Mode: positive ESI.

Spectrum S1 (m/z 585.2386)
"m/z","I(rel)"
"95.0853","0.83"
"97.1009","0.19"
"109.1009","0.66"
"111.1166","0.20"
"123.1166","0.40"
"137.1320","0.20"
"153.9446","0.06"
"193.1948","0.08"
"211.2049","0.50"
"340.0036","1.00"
Fragments with one fitting formula: 137.1320 C10H17+, 123.1166 C9H15+, 111.1166 C8H15+, 109.1009 C8H13+, 97.1009 C7H13+, 95.0853 C7H11+. Tentative formulas, best first: C26H41N4O7S2+ (78% of fragment height). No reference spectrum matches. Retention time: 38.2 min.

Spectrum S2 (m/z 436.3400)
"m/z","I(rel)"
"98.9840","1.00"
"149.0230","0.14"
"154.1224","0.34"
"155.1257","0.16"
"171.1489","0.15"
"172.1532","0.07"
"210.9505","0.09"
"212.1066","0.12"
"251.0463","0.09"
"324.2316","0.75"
Ion formula probably C26H46NO4+. This scan alone may not settle the call. Retention time: 38.3 min.

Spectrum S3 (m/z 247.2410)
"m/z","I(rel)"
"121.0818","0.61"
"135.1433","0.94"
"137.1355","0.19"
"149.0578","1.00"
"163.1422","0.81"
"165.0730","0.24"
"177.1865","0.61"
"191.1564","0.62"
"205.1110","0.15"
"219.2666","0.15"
Composition C18H31+; not identified further. This scan alone may not settle the call. Much of the strong signal is not assigned to this ion. Retention time: 38.4 min.

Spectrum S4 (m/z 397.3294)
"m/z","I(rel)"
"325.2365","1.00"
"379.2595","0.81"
Composition C24H45O4+; not identified further. This scan alone may not settle the call. Estimated probability 0.93. Retention time: 38.5 min.
Peaks:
325.2365 = C19H33O4+

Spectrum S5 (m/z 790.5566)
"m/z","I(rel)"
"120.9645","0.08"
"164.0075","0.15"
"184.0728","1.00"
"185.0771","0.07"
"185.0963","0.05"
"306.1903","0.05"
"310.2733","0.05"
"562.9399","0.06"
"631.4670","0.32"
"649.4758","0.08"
Probably PC 34:2;O2, C42H80NO10P, as [M+H]+. Estimated probability 0.71. Retention time: 38.7 min.
Peaks:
184.0728 = C5H15NO4P+
185.0963 = C13H13O+
306.1903 = C14H28NO6+
310.2733 = C19H36NO2+
631.4670 = C35H68O7P+

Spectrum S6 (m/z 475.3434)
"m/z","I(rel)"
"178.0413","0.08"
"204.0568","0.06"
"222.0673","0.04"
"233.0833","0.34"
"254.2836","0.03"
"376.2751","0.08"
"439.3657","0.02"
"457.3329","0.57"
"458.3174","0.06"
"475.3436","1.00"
Losses from the precursor: NH3 to 458.3174, H2O to 457.3329. Tentative formulas, best first: C29H48ClN2O+ (100% of fragment height). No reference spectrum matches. Retention time: 38.9 min.

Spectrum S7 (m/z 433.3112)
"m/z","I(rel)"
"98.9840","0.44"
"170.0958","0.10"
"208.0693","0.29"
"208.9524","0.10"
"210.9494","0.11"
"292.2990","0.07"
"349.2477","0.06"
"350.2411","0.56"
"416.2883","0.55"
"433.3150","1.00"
Fragments with one fitting formula: 170.0958 C12H12N+. Tentative formulas, best first: C22H42N4NaO3+ (75% of fragment height). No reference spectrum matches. Retention time: 38.9 min.

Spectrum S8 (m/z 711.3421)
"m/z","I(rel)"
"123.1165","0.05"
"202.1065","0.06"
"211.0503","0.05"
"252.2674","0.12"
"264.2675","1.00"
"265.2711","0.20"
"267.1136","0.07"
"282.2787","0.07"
Fragments with one fitting formula: 123.1165 C9H15+. Tentative formulas, best first: C36H52N2NaO11+ (67% of fragment height). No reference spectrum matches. Retention time: 39.1 min.

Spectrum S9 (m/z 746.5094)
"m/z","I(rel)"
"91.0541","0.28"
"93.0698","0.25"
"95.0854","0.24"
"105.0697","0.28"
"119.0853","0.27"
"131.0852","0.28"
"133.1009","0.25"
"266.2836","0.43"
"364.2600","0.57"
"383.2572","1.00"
Ion formula probably C43H73NO7P+. Estimated probability 0.68. Retention time: 39.2 min.
Peaks:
91.0541 = C7H7+
93.0698 = C7H9+
95.0854 = C7H11+
105.0697 = C8H9+
119.0853 = C9H11+
131.0852 = C10H11+
133.1009 = C10H13+
266.2836 = C18H36N+
364.2600 = C18H39NO4P+
383.2572 = C25H35O3+

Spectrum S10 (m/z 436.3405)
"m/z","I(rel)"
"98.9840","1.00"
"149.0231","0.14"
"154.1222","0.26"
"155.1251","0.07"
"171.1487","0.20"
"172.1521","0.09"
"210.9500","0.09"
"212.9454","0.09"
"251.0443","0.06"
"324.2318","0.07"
Ion formula probably C26H46NO4+. This scan alone may not settle the call. Much of the strong signal is not assigned to this ion. Retention time: 39.5 min.

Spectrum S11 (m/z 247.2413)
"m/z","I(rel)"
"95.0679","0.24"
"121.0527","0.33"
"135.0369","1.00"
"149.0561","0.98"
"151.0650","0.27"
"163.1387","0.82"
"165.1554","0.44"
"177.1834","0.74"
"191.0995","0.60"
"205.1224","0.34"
Composition C18H31+; not identified further. This scan alone may not settle the call. Much of the strong signal is not assigned to this ion. Retention time: 39.7 min.

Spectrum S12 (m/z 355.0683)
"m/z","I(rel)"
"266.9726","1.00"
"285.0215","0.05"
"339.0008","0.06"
Reads as inorganic or metal-containing ion. Estimated probability 0.65. Retention time: 39.8 min.

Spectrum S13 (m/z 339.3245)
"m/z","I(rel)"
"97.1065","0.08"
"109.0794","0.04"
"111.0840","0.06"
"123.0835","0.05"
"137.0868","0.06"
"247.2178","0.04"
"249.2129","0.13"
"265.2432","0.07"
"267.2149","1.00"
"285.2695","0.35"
Composition C22H43O2+; not identified further. This scan alone may not settle the call. Much of the strong signal is not assigned to this ion. Retention time: 39.9 min.

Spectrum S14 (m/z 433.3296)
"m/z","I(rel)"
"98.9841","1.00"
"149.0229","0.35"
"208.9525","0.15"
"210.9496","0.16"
Ion formula probably C27H45O4+. Another ion of the same compound would help confirm this. Much of the strong signal is not assigned to this ion. Retention time: 40.0 min.

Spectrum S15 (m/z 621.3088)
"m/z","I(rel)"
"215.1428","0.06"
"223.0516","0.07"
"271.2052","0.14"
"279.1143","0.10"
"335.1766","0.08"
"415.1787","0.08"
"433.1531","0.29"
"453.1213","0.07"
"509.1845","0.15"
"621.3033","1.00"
Tentative formulas, best first: C33H51O7P2+ (100% of fragment height). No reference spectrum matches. Retention time: 40.6 min.

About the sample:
Species: Mus musculus
MS platform: LTQ Orbitrap Velos
Method: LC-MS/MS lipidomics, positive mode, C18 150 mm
Time: 6 days
Strain: C57BL/6J
Extract: MPLEx chloroform/methanol, lipid phase
Treatment: West Nile virus E218A mutant
Material: brain cortex
Data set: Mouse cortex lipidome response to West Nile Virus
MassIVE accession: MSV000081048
